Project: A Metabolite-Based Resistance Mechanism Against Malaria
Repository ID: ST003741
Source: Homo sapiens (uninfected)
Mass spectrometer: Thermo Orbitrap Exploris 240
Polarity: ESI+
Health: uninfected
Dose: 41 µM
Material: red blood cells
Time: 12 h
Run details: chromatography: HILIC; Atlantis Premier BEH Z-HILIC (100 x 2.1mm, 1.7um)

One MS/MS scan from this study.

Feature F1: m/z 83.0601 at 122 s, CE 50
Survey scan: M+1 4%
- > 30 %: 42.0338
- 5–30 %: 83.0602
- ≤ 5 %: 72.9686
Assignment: The ion is C4H7N2+. This scan alone may not settle the call.
Assigned peaks: m/z 42.0338 C2H4N+ (C2H3N lost); m/z 83.0602 precursor
